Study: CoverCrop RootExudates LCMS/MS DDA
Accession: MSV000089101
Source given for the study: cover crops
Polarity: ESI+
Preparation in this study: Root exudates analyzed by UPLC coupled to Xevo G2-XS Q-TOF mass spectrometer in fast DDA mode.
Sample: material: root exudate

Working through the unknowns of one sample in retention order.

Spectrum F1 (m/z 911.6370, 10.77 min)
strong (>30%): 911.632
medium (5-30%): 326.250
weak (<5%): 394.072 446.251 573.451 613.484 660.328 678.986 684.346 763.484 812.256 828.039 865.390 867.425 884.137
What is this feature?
Best ion formula, uncertain: C45H92NaO16+. Another ion of the same compound would help confirm this.

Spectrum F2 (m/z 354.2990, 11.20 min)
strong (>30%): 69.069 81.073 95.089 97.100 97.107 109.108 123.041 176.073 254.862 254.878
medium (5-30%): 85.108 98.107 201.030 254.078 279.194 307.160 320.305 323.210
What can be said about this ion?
Best ion formula, uncertain: C21H40NO3+. This scan alone may not settle the call. Much of the strong signal is not assigned to this ion.

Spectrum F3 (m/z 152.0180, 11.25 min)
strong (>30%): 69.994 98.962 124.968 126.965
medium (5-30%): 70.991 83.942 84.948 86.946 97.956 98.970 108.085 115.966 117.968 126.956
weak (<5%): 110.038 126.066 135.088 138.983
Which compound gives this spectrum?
Likely inorganic or metal-containing ion. (p = 0.80)

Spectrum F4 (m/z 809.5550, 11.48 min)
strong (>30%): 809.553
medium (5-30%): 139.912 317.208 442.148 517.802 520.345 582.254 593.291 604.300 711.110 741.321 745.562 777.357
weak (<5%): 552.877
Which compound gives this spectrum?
Best ion formula, uncertain: C40H82NaO14+. Another ion of the same compound would help confirm this.

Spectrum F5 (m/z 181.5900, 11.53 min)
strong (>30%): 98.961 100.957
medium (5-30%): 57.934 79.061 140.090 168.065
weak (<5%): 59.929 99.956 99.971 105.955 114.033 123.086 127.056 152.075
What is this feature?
Likely inorganic or metal-containing ion. (p = 0.80)

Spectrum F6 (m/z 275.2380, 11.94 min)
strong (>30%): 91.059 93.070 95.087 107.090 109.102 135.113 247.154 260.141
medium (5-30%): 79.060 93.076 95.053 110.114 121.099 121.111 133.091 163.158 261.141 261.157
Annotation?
Best ion formula, uncertain: C19H31O+. Much of the strong signal is not assigned to this ion.

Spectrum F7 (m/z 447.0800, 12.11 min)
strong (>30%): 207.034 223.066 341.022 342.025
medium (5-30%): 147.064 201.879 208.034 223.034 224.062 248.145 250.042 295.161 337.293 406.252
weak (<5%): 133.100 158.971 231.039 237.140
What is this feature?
Likely siloxane background ion. (p = 0.95)

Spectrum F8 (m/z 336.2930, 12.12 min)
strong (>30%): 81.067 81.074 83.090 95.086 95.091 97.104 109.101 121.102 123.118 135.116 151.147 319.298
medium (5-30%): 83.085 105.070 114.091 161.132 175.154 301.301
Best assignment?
Best ion formula, uncertain: C21H38NO2+. This scan alone may not settle the call. Much of the strong signal is not assigned to this ion.

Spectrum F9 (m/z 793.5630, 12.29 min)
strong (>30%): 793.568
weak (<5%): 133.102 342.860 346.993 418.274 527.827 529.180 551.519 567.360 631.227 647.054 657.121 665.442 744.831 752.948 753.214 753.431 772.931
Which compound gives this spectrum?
Composition C40H82NaO13+; not identified further. Another ion of the same compound would help confirm this.

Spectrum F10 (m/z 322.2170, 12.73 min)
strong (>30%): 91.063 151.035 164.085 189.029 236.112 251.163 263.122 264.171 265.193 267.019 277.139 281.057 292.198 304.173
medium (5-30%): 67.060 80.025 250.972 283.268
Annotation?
Likely siloxane background ion. This scan alone may not settle the call. (p = 0.93)

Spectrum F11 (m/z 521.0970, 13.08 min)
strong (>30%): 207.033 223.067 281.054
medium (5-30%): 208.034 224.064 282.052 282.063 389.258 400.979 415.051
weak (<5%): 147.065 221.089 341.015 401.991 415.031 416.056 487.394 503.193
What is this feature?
Likely siloxane background ion. (p = 0.95)

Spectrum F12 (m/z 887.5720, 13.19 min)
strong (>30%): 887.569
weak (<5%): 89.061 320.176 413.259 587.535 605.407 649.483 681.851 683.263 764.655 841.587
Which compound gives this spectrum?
Best ion formula, uncertain: C45H84NaO15+. Another ion of the same compound would help confirm this.

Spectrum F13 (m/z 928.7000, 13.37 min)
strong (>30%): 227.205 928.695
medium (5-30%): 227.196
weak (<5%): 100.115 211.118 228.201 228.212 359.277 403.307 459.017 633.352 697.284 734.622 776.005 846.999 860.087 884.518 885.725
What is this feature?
Best ion formula, uncertain: C48H98NO15+. This scan alone may not settle the call.

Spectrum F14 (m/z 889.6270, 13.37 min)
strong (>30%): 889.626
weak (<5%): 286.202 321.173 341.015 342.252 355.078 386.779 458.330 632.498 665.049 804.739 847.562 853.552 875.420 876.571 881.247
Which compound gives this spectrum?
Best ion formula, uncertain: C46H90NaO14+. Another ion of the same compound would help confirm this.

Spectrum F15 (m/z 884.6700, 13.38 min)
strong (>30%): 227.201 [C14H27O2+] 884.664 [C46H94NO14+ precursor]
medium (5-30%): 228.203 271.226 [C16H31O3+] 607.423
weak (<5%): 133.087 177.114 305.246 420.512 487.435 553.397 554.353 601.035 614.452 683.655 787.007 867.118 868.689
What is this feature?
[M+NH4]+ of C46H90O14; probably CCCCCCCCCCCC(=O)OCCOCCOCCOCCOCCOCCOCCOCCOCCOCCOCCOC(=O)CCCCCCCCCCC or a near isomer. This scan alone may not settle the call. (p = 0.71).
Candidates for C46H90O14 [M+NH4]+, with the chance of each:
  CCCCCCCCCCCC(=O)OCCOCCOCCOCCOCCOCCOCCOCCOCCOCCOCCOC(=O)CCCCCCCCCCC 0.71
  none of these 0.29

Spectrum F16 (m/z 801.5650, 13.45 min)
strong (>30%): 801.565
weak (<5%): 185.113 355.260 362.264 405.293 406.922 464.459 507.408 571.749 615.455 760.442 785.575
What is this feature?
Best ion formula, uncertain: C42H82NaO12+. Another ion of the same compound would help confirm this.

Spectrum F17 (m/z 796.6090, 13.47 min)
strong (>30%): 227.201 [C14H27O2+] 796.619 [C42H86NO12+ precursor]
medium (5-30%): 228.205
weak (<5%): 133.089 144.112 228.220 271.231 272.242 445.381 561.347 616.010 770.517
What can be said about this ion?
[M+NH4]+ of C42H82O12; probably CCCCCCCCCCCC(=O)OCCOCCOCCOCCOCCOCCOCCOCCOCCOC(=O)CCCCCCCCCCC or a near isomer. Class: Glycerolipids. (p = 0.76).
Candidates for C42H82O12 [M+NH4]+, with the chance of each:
  CCCCCCCCCCCC(=O)OCCOCCOCCOCCOCCOCCOCCOCCOCCOC(=O)CCCCCCCCCCC 0.76
  none of these 0.24

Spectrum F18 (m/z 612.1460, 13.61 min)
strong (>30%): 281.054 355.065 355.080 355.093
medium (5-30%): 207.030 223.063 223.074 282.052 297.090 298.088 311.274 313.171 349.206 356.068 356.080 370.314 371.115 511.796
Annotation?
Likely siloxane background ion. This scan alone may not settle the call. (p = 0.93)

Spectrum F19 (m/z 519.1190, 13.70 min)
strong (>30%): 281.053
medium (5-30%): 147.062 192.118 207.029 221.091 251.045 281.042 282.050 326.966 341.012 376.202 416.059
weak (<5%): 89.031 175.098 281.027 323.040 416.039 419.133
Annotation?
Likely siloxane background ion. (p = 0.95)

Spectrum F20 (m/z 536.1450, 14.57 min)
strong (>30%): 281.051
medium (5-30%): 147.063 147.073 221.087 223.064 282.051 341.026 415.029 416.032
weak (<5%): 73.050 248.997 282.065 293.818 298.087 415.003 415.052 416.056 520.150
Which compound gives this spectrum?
Likely siloxane background ion. (p = 0.95)

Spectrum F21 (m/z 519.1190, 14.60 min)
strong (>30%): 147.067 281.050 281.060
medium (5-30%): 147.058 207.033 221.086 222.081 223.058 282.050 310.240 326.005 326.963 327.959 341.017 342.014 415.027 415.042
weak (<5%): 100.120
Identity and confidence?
Likely siloxane background ion. (p = 0.95)

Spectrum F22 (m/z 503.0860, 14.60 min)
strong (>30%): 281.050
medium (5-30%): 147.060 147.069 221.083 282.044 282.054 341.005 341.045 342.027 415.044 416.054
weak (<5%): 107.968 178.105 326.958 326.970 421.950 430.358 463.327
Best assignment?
Likely siloxane background ion. (p = 0.95)

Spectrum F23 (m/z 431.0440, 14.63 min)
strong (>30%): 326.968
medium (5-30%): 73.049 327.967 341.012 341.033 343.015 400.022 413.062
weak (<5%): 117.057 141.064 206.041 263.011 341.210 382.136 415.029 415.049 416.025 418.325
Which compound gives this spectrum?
Likely inorganic or metal-containing ion. This scan alone may not settle the call. (p = 0.65)

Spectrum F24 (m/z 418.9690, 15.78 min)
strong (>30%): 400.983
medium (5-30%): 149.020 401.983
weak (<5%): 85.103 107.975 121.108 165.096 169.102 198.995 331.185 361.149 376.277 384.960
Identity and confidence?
Likely inorganic or metal-containing ion. This scan alone may not settle the call. (p = 0.78)

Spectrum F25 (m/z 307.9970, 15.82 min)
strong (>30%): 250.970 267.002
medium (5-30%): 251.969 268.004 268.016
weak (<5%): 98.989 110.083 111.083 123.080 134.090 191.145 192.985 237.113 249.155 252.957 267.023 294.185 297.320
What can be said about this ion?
Likely siloxane background ion. (p = 0.95)
